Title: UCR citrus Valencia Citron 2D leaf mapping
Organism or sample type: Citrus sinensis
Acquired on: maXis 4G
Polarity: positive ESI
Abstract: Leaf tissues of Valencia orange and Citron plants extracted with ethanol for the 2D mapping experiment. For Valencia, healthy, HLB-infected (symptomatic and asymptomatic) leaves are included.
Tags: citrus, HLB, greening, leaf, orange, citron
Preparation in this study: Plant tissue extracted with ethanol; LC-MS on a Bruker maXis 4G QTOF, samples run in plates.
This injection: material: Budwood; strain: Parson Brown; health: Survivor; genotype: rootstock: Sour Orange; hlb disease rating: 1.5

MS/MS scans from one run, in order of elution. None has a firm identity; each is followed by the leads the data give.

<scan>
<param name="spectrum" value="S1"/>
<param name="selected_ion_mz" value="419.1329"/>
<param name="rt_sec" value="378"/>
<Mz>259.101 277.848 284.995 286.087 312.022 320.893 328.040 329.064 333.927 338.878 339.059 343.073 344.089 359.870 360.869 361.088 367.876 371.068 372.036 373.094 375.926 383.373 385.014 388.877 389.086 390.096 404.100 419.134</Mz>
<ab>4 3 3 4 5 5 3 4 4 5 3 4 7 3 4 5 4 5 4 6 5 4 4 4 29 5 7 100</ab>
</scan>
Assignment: Likely formula C21H22O9 ([M+H]+, ion C21H23O9+).

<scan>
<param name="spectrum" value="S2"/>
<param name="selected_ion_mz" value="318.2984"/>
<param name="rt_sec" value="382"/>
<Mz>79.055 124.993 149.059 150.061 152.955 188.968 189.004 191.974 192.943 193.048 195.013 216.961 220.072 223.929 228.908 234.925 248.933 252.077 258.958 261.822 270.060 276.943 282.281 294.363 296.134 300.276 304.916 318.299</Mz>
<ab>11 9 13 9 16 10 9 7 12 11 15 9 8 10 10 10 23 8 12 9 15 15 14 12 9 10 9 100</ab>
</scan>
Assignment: Best ion formula, uncertain: C18H40NO3+. A better scan would help confirm this. Some main peaks are unassigned, so the spectrum may be mixed.

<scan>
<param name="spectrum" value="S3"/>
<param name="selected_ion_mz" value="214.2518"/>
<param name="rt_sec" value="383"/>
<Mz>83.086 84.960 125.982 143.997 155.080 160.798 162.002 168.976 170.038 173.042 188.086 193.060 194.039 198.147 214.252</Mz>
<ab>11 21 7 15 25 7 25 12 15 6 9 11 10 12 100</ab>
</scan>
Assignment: Best ion formula, uncertain: C14H32N+. A better scan would help confirm this. Some main peaks are unassigned, so the spectrum may be mixed.

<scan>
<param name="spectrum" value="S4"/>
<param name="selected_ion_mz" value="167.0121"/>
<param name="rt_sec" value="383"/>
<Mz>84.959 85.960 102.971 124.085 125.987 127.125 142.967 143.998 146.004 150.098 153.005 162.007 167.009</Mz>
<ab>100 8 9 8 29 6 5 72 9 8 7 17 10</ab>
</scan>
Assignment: Likely inorganic or metal-containing ion. Estimated probability 0.80.

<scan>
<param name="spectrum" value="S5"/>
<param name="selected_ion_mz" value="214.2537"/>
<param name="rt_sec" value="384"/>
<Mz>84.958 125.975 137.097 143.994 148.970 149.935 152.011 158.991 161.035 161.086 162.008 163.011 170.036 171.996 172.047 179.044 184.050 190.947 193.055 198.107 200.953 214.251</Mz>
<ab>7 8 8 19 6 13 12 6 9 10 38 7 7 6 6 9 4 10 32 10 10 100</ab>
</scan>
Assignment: Best ion formula, uncertain: C14H32N+. A better scan would help confirm this.

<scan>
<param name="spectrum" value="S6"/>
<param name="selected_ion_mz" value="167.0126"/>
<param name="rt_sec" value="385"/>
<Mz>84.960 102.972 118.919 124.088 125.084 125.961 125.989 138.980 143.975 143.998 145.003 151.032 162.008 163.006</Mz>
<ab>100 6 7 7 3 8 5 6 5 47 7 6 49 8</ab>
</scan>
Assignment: Likely inorganic or metal-containing ion. Estimated probability 0.80.

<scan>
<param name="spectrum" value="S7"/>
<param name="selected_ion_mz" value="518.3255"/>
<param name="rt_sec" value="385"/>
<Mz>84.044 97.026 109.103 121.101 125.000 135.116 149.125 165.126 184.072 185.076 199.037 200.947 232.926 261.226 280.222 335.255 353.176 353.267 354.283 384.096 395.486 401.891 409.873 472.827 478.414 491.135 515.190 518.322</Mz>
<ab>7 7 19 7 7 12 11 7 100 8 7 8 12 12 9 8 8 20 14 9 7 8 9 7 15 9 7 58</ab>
<annotation>"C4H6NO+" "" "" "C9H13+" "C2H6O4P+" "C10H15+" "" "C11H17O+" "C5H15NO4P+" "" "" "" "" "" "" "C21H35O3+ loss of C5H14NO4P" "" "C21H37O4+ loss of C5H12NO3P" "" "" "" "" "" "" "" "" "" "C26H49NO7P+ (precursor)"</annotation>
</scan>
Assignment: Best ion formula, uncertain: C26H49NO7P+. Class: Glycerophospholipids. Estimated probability 0.60.

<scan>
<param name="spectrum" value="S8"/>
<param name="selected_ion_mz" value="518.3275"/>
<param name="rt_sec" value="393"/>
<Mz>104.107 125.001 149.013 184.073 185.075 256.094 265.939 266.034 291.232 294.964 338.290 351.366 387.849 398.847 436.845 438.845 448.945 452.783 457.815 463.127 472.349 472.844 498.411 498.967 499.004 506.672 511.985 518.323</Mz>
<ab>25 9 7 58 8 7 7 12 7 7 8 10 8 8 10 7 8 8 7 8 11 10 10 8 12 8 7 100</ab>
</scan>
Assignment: Ion formula C26H49NO7P+; adduct and structure open. A better scan would help confirm this.

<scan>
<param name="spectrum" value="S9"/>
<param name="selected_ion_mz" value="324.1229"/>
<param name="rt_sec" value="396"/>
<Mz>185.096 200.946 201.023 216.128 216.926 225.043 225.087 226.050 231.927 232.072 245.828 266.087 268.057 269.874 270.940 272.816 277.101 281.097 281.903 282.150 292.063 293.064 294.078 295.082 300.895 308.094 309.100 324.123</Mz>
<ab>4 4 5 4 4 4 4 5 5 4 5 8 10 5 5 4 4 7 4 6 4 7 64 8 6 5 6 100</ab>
<annotation>"C13H13O+ loss of C6H5NO3" "" "" "" "" "" "" "C13H8NO3+ loss of C6H10O" "" "" "" "" "" "" "" "" "" "" "" "" "" "" "C17H12NO4+ loss of C2H6" "" "" "C18H14NO4+ loss of CH4" "" "C19H18NO4+ (precursor)"</annotation>
</scan>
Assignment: Best ion formula, uncertain: C19H18NO4+. Estimated probability 0.88.

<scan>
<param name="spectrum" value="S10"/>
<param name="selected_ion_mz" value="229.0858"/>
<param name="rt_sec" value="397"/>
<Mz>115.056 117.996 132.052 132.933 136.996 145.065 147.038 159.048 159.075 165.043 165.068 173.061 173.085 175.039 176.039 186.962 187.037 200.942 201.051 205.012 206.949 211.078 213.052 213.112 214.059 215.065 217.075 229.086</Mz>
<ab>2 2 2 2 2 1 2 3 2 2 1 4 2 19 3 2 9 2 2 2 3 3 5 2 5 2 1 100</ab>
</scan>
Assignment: Ion formula C14H13O3+; adduct and structure open.

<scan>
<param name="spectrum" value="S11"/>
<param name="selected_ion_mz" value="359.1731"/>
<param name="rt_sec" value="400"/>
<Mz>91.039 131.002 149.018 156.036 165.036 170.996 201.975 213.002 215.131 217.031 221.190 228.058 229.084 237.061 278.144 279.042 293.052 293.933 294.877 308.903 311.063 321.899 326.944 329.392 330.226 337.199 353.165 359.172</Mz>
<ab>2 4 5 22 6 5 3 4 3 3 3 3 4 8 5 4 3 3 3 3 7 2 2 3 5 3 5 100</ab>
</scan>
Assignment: Fragments with one fitting formula: 91.039 C3H7O3+.

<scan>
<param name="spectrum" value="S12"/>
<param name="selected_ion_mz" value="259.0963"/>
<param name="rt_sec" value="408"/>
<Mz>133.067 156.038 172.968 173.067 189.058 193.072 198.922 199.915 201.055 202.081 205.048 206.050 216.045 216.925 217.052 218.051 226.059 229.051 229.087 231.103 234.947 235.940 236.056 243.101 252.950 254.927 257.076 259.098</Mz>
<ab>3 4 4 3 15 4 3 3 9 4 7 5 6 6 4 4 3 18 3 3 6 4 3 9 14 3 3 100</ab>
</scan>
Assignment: Best ion formula, uncertain: C15H15O4+.

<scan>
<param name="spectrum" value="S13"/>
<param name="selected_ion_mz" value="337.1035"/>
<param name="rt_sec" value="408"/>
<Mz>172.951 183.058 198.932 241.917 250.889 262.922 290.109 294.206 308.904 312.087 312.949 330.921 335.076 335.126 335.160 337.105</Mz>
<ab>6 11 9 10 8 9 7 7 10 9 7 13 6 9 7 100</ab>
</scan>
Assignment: Best ion formula, uncertain: C20H17O5+. A better scan would help confirm this.

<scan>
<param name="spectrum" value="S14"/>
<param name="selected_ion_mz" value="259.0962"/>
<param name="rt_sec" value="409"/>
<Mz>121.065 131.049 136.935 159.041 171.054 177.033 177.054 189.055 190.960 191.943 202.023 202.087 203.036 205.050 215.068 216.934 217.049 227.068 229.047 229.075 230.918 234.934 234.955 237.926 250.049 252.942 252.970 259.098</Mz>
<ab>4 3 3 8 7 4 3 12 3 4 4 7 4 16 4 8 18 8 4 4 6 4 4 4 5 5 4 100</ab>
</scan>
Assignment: Ion formula C15H15O4+; adduct and structure open.

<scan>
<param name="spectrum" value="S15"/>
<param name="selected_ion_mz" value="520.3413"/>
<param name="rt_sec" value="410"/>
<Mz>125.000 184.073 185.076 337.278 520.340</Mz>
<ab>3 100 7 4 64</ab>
<annotation>"" "C5H15NO4P+" "" "" "C26H51NO7P+ (precursor)"</annotation>
</scan>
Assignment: Likely formula C26H50NO7P ([M+H]+, ion C26H51NO7P+). Class: Glycerophospholipids. Estimated probability 0.95.

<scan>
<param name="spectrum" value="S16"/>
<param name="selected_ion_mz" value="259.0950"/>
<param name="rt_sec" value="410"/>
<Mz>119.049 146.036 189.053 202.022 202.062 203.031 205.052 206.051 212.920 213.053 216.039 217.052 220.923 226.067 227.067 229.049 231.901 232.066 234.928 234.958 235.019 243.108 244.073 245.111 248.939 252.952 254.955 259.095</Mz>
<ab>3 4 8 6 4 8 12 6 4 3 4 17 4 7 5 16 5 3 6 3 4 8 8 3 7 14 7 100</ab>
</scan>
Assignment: Best ion formula, uncertain: C15H15O4+.

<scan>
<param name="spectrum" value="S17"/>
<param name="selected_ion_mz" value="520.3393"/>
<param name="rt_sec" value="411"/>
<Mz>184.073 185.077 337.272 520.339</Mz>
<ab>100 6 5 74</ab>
<annotation>"C5H15NO4P+" "" "C21H37O3+ loss of C5H14NO4P" "C26H51NO7P+ (precursor)"</annotation>
</scan>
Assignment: Likely the lipid LPC 18:2 (C26H50NO7P, [M+H]+). Estimated probability 0.83.

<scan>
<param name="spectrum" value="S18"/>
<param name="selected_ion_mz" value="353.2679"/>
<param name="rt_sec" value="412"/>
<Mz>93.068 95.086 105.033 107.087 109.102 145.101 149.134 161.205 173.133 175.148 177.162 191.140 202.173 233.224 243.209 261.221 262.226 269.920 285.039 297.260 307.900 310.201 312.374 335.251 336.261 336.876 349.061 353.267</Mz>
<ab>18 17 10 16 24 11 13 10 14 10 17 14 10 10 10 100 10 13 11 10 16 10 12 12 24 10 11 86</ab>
<annotation>"" "C7H11+" "C7H5O+" "C8H11+" "C8H13+" "C11H13+" "" "" "C13H17+ loss of C8H20O4" "C13H19+ loss of C8H18O4" "" "" "" "C17H29+ loss of C4H8O4" "C18H27+ loss of C3H10O4" "C18H29O+ loss of C3H8O3" "" "" "" "" "" "" "" "" "" "" "" "C21H37O4+ (precursor)"</annotation>
</scan>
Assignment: Best ion formula, uncertain: C21H37O4+. Estimated probability 0.83.

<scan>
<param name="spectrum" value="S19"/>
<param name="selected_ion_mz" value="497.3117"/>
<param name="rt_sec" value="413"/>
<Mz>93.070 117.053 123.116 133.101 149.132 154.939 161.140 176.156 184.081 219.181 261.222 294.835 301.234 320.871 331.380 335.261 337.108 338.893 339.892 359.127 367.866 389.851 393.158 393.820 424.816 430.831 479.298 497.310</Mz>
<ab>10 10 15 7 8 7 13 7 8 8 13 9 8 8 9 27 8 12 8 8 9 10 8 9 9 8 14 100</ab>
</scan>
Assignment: Ion formula C27H45O8+; adduct and structure open. A better scan would help confirm this.
